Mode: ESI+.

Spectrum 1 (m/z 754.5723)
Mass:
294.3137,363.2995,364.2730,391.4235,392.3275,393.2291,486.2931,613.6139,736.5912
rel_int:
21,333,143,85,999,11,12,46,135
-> Tentative composition C43H81NO7P+. Class: Glycerophospholipids. Observed at 3567 s.
Fragment ions: 392.3275 C21H47NO3P+

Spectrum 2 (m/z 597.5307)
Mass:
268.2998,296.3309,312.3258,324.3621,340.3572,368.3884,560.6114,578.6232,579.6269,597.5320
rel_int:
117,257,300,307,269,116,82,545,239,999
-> Ion formula C37H70N2NaO2+; adduct and structure open. Another ion of the same compound would help confirm this. Observed at 3606 s.
Fragment ions: 597.5320 C37H70N2NaO2+ (precursor); 368.3884 C24H50NO+; 340.3572 C22H46NO+; 324.3621 C22H46N+; 312.3258 C20H42NO+; 296.3309 C20H42N+; 268.2998 C18H38N+

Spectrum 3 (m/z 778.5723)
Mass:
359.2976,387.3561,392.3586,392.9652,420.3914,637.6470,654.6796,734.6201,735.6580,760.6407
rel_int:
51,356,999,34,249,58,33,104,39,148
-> Ion formula C45H81NO7P+; adduct and structure open. This scan alone may not settle the call. Observed at 3576 s.

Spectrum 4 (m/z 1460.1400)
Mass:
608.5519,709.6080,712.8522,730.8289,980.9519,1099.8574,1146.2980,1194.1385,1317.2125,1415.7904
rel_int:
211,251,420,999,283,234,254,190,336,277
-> Tentative composition C82H161N2O14P2+. Another ion of the same compound would help confirm this. Much of the strong signal is not assigned to this ion. Observed at 3629 s.

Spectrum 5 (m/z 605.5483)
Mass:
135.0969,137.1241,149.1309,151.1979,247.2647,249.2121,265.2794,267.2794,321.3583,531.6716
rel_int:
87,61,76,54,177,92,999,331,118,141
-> Tentative composition C39H73O4+. Much of the strong signal is not assigned to this ion. Observed at 3534 s.

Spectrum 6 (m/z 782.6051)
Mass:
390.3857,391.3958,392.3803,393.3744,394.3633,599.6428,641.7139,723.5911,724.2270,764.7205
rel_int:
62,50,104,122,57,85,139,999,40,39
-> Tentative composition C45H85NO7P+. This scan alone may not settle the call. Observed at 3600 s.
Fragment ions: 723.5911 C43H82NO5P+•

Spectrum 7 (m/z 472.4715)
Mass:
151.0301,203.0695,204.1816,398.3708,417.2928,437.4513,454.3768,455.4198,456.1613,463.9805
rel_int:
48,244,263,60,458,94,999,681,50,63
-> Tentative composition C29H62NO3+. This scan alone may not settle the call. Much of the strong signal is not assigned to this ion. Observed at 3585 s.

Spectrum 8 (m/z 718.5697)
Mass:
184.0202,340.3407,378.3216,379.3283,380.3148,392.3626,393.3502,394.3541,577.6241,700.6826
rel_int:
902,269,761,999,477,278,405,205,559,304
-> Tentative composition C40H81NO7P+. This scan alone may not settle the call. Much of the strong signal is not assigned to this ion. Observed at 3557 s.

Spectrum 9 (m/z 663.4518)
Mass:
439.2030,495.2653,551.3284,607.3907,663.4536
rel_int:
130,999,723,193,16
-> Likely Tris(2,4-di-tert-butylphenyl)phosphate, CC(C)(C)c1ccc(OP(=O)(Oc2ccc(C(C)(C)C)cc2C(C)(C)C)Oc2ccc(C(C)(C)C)cc2C(C)(C)C)c(C(C)(C)C)c1 or a close isomer (C42H63O4P, [M+H]+). Class: Organic phosphoric acids and derivatives. Observed at 3588 s.
Chance of each structure for C42H63O4P [M+H]+: 0.40 Tris(2,4-di-tert-butylphenyl)phosphate, CC(C)(C)c1ccc(OP(=O)(Oc2ccc(C(C)(C)C)cc2C(C)(C)C)Oc2ccc(C(C)(C)C)cc2C(C)(C)C)c(C(C)(C)C)c1; 0.04 tris(3,5-ditert-butylphenyl) phosphate, CC(C)(C)c1cc(OP(=O)(Oc2cc(C(C)(C)C)cc(C(C)(C)C)c2)Oc2cc(C(C)(C)C)cc(C(C)(C)C)c2)cc(C(C)(C)C)c1; 0.56 something else
Fragment ions: 663.4536 C42H64O4P+ (precursor); 607.3907 C38H56O4P+ (loss of C4H8); 551.3284 C34H48O4P+; 495.2653 C30H40O4P+; 439.2030 C26H32O4P+

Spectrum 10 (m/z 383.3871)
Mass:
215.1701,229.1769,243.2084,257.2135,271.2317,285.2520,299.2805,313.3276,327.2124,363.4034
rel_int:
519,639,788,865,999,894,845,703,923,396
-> Tentative composition C25H51O2+. This scan alone may not settle the call. Much of the strong signal is not assigned to this ion. Observed at 3574 s.

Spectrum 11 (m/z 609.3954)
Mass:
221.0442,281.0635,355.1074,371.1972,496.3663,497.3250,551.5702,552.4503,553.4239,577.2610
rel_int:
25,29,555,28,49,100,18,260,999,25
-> Tentative composition C38H56O4P+. What was isolated is the M+2 isotope of that ion. Observed at 3532 s.

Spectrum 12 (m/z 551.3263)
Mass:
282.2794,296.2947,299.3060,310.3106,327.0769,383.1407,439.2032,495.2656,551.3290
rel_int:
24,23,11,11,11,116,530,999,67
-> Tentatively bis(2,4-ditert-butylphenyl) phenyl phosphate, CC(C)(C)c1ccc(OP(=O)(Oc2ccccc2)Oc2ccc(C(C)(C)C)cc2C(C)(C)C)c(C(C)(C)C)c1 (C34H47O4P, [M+H]+). Class: Organic phosphoric acids and derivatives. Observed at 3527 s.
Chance of each structure for C34H47O4P [M+H]+: 0.54 bis(2,4-ditert-butylphenyl) phenyl phosphate, CC(C)(C)c1ccc(OP(=O)(Oc2ccccc2)Oc2ccc(C(C)(C)C)cc2C(C)(C)C)c(C(C)(C)C)c1; 0.46 something else
Fragment ions: 551.3290 C34H48O4P+ (precursor); 495.2656 C30H40O4P+ (loss of C4H8); 439.2032 C26H32O4P+; 383.1407 C22H24O4P+

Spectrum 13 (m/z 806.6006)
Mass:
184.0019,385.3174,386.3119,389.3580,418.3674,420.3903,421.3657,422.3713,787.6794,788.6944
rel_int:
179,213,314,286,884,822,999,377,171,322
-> Tentative composition C47H85NO7P+. This scan alone may not settle the call. Observed at 3630 s.
Fragment ions: 421.3657 C27H49O3+; 418.3674 C27H48NO2+

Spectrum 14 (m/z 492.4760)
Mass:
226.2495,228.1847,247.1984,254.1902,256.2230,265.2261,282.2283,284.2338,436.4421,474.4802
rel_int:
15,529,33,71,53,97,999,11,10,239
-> Tentative composition C32H62NO2+. This scan alone may not settle the call. Much of the strong signal is not assigned to this ion. Observed at 3591 s.

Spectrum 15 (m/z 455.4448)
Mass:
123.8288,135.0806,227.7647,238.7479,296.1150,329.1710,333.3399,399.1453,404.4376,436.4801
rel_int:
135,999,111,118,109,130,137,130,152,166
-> Tentative composition C29H59O3+. This scan alone may not settle the call. Observed at 3577 s.

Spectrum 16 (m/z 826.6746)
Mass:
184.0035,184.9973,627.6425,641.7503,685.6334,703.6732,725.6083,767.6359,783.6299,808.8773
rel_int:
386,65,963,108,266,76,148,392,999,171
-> Tentative composition C48H92NO9+. Observed at 3619 s.
Fragment ions: 767.6359 C46H87O8+ (loss of C2H5NO); 725.6083 C47H81O5+; 685.6334 C42H85O6+; 627.6425 C44H83O+

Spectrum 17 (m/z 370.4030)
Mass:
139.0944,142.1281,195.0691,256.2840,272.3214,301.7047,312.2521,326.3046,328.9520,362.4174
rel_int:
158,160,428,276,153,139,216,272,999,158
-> Tentative composition C24H52NO+. This scan alone may not settle the call. Much of the strong signal is not assigned to this ion. Observed at 3611 s.

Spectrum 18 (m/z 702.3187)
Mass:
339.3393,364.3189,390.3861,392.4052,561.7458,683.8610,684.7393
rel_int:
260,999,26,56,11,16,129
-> Tentative formulas, best first: C31H54NNaO13P+ (47% of fragment height). Observed at 3573 s.

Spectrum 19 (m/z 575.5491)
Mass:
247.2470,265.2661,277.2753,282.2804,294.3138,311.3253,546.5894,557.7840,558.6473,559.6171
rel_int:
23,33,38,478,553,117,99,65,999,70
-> Ion formula C37H71N2O2+; adduct and structure open. This scan alone may not settle the call. Much of the strong signal is not assigned to this ion. Observed at 3602 s.

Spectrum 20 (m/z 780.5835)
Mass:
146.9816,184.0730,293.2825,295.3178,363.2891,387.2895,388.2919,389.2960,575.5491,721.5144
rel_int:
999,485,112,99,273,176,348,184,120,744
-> Not annotated. Observed at 3568 s.

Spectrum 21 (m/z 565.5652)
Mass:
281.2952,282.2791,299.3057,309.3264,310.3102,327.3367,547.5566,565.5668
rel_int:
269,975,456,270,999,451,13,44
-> Likely N-[2-(hexadecanoylamino)ethyl]octadecanamide, CCCCCCCCCCCCCCCCCC(=O)NCCNC(=O)CCCCCCCCCCCCCCC or a close isomer (C36H72N2O2, [M+H]+). Class: Fatty Acyls. Observed at 3609 s.
Chance of each structure for C36H72N2O2 [M+H]+: 0.73 N-[2-(hexadecanoylamino)ethyl]octadecanamide, CCCCCCCCCCCCCCCCCC(=O)NCCNC(=O)CCCCCCCCCCCCCCC; 0.27 something else
Fragment ions: 565.5668 C36H73N2O2+ (precursor); 327.3367 C20H43N2O+; 310.3102 C20H40NO+; 309.3264 C20H41N2+; 299.3057 C18H39N2O+; 282.2791 C18H36NO+; 281.2952 C18H37N2+

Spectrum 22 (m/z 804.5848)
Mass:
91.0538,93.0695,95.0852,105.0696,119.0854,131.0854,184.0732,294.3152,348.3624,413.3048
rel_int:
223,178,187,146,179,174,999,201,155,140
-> Tentative composition C47H83NO7P+. This scan alone may not settle the call. Observed at 3569 s.
Fragment ions: 413.3048 C27H41O3+; 348.3624 C24H46N+; 294.3152 C20H40N+; 184.0732 C5H15NO4P+; 131.0854 C10H11+; 119.0854 C9H11+; 105.0696 C8H9+; 95.0852 C7H11+; 93.0695 C7H9+; 91.0538 C7H7+

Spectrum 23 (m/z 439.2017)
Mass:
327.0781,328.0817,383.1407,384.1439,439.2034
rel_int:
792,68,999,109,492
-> Ion C26H32O4P+, likely [M+H]+ of C26H31O4P; structure open. Observed at 3534 s.
Chance of each structure for C26H31O4P [M+H]+: 0.30 bis(4-tert-butylphenyl) phenyl phosphate, CC(C)(C)c1ccc(OP(=O)(Oc2ccccc2)Oc2ccc(C(C)(C)C)cc2)cc1; 0.12 bis(2-tert-butylphenyl) phenyl phosphate, CC(C)(C)c1ccccc1OP(=O)(Oc1ccccc1)Oc1ccccc1C(C)(C)C; 0.03 (2,4-ditert-butylphenyl) diphenyl phosphate, CC(C)(C)c1ccc(OP(=O)(Oc2ccccc2)Oc2ccccc2)c(C(C)(C)C)c1; 0.55 something else
Fragment ions: 439.2034 C26H32O4P+ (precursor); 383.1407 C22H24O4P+ (loss of C4H8); 327.0781 C18H16O4P+

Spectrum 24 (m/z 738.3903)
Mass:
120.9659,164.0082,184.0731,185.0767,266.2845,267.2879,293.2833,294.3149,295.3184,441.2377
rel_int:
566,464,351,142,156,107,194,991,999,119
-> Unknown. Observed at 3565 s.

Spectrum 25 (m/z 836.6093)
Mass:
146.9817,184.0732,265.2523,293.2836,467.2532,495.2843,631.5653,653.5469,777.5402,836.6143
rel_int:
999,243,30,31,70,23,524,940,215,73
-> A weak lead: PC 38:2, C46H88NO8P, [M+Na]+. This scan alone may not settle the call. Observed at 3545 s.
Fragment ions: 836.6143 C46H88NNaO8P+ (precursor); 777.5402 C43H79NaO8P+ (loss of C3H9N); 467.2532 C23H41NaO6P+; 146.9817 C2H5NaO4P+

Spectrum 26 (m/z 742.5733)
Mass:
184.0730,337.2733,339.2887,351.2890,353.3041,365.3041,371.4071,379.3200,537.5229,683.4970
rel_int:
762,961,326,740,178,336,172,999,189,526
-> Tentative composition C42H81NO7P+. Observed at 3602 s.
Fragment ions: 537.5229 C35H69O3+; 379.3200 C24H43O3+; 365.3041 C23H41O3+; 353.3041 C22H41O3+; 351.2890 C22H39O3+; 339.2887 C21H39O3+; 337.2733 C21H37O3+; 184.0730 C5H15NO4P+

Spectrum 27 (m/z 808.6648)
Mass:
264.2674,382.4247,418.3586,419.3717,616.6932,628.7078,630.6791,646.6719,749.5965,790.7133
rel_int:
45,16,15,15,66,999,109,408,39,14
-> Ion formula C48H90NO8+; adduct and structure open. This scan alone may not settle the call. Much of the strong signal is not assigned to this ion. Observed at 3618 s.

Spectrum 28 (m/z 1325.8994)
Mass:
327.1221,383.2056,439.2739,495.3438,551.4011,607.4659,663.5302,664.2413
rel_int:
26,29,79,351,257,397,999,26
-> Tentative composition C84H127O8P2+. Another ion of the same compound would help confirm this. Much of the strong signal is not assigned to this ion. Observed at 3528 s.

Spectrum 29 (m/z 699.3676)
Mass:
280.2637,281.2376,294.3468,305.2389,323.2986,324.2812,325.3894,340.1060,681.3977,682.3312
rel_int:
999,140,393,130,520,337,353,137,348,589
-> Unassigned. Observed at 3559 s.

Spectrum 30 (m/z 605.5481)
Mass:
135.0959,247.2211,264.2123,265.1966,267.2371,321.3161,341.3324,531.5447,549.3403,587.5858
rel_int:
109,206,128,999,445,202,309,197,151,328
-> Tentative composition C39H73O4+. This scan alone may not settle the call. Observed at 3598 s.

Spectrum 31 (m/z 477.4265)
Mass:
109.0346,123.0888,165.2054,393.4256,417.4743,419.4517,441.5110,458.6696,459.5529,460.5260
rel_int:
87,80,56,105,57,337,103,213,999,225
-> Tentative composition C29H58NaO3+. Another ion of the same compound would help confirm this. Observed at 3580 s.

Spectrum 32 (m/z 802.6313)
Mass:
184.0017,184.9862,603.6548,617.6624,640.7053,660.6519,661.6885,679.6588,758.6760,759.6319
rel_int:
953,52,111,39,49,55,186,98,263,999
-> Tentative composition C45H89NO8P+. This scan alone may not settle the call. Observed at 3587 s.

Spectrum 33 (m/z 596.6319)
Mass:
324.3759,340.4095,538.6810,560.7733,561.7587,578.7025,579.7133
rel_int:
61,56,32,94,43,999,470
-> Ion formula C39H82NO2+; adduct and structure open. This scan alone may not settle the call. Observed at 3608 s.

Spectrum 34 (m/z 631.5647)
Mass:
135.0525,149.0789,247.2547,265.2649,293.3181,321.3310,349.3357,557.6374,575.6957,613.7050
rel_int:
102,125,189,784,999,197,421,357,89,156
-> Ion formula C41H75O4+; adduct and structure open. This scan alone may not settle the call. Much of the strong signal is not assigned to this ion. Observed at 3548 s.

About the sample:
Organism: Homo sapiens
MS platform: LTQ Orbitrap Velos
Preparation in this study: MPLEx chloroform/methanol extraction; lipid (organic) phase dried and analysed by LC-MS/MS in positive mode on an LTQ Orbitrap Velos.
Method: lipidomics, positive mode
Time: 18 hours
Material: Calu-3 2B4 cells
Treatment: mock infection
Study: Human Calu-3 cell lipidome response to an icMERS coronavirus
